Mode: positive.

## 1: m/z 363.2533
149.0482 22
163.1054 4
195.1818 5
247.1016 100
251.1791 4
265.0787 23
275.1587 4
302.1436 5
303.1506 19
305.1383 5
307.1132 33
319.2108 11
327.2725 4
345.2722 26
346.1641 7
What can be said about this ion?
Ion formula C22H35O4+; adduct and structure open. A better scan would help confirm this. Much of the strong signal is not assigned to this ion. RT = 36.0 min

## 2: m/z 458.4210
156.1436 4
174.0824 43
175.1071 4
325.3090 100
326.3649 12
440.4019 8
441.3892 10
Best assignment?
Ion formula C27H56NO4+; adduct and structure open. A better scan would help confirm this. (p = 0.97). RT = 36.5 min.
Assigned peaks: 325.3090 C21H41O2+ (loss of C6H15NO2)

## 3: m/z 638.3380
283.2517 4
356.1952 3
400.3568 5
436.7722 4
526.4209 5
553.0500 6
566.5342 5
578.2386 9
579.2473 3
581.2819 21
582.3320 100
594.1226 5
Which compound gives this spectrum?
Best ion formula, uncertain: C33H54NO7P2+. This ion alone may not settle the call. Much of the strong signal is not assigned to this ion. RT = 36.4 min

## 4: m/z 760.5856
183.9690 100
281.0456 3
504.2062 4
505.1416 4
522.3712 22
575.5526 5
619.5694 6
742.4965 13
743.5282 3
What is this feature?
Ion formula C42H83NO8P+; adduct and structure open. A better scan would help confirm this. Much of the strong signal is not assigned to this ion. RT = 36.5 min

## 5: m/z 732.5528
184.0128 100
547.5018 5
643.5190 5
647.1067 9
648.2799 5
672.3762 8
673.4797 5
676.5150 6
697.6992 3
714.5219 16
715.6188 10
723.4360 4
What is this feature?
Candidate ion formulas, none certain: C40H79NO8P+, score 0.36. RT = 35.9 min

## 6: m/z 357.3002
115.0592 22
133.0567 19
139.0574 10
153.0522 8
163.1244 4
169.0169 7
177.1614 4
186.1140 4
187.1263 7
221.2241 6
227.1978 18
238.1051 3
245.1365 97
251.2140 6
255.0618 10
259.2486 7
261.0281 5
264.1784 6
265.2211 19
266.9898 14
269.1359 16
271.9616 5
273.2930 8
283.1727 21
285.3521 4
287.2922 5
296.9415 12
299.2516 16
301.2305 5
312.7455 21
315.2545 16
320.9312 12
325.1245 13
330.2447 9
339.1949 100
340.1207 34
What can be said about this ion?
Best ion formula, uncertain: C21H41O4+. RT = 36.1 min

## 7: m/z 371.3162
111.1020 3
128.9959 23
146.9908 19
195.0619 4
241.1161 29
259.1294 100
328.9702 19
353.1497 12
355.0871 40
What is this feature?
Ion formula C22H43O4+; adduct and structure open. A better scan would help confirm this. Much of the strong signal is not assigned to this ion. RT = 35.6 min

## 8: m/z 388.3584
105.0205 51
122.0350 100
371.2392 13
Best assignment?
Ion formula C26H46NO+; adduct and structure open. A better scan would help confirm this. RT = 36.4 min

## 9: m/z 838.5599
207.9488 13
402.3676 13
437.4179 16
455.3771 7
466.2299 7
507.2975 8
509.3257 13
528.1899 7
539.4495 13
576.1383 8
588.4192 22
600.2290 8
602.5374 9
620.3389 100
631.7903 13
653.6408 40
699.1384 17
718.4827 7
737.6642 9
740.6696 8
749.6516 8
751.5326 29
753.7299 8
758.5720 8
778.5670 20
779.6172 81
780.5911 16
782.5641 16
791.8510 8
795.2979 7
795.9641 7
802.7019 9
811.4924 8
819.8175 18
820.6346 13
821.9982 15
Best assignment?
Best ion formula, uncertain: C46H81NO10P+. This ion alone may not settle the call. RT = 36.4 min

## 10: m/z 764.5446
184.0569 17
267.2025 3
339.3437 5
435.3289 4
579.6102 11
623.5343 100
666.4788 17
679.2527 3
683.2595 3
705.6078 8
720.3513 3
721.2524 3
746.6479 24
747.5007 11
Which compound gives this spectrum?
Best ion formula, uncertain: C40H79NO10P+. A better scan would help confirm this. RT = 36.6 min

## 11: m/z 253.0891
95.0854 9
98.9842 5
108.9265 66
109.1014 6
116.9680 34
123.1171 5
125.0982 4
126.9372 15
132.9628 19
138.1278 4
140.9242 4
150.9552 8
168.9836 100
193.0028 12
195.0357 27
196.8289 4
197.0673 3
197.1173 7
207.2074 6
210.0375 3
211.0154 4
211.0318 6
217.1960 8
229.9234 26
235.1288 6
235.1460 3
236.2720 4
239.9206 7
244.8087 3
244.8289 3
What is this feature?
By mass alone: 123.1171 C9H15+, 109.1014 C8H13+, 95.0854 C7H11+. RT = 35.8 min

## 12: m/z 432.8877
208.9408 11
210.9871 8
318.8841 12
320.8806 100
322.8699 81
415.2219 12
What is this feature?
Reads as inorganic or metal-containing ion. A better scan would help confirm this. (p = 0.67). RT = 36.3 min

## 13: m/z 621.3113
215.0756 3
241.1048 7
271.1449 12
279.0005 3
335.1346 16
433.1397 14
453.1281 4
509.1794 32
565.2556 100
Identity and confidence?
Ion formula C33H51O7P2+; adduct and structure open. A better scan would help confirm this. Much of the strong signal is not assigned to this ion. RT = 36.3 min

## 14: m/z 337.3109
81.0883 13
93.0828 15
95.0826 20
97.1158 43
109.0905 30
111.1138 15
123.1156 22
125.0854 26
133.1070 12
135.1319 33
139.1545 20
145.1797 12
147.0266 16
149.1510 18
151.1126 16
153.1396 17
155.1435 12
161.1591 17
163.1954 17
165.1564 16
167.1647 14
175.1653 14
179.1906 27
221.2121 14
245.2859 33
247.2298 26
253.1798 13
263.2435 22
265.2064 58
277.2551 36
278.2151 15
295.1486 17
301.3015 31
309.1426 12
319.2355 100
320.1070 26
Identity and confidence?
Best ion formula, uncertain: C22H41O2+. A better scan would help confirm this. Much of the strong signal is not assigned to this ion. RT = 35.9 min

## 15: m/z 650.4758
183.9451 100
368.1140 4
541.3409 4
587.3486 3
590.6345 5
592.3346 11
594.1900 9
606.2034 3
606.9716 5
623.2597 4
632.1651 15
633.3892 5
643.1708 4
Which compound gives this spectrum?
Best ion formula, uncertain: C34H69NO8P+. Much of the strong signal is not assigned to this ion. RT = 35.4 min

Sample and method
Sample origin: Homo sapiens
Instrument: LTQ Orbitrap Velos
Preparation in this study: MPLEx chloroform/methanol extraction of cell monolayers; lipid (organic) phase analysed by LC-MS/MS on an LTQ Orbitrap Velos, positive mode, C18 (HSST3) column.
Strain: Calu-3
Material: cultured lung cells, lipid extract
Time: 0 h
Extract: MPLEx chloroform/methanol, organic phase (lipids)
Treatment: mock infection
Method: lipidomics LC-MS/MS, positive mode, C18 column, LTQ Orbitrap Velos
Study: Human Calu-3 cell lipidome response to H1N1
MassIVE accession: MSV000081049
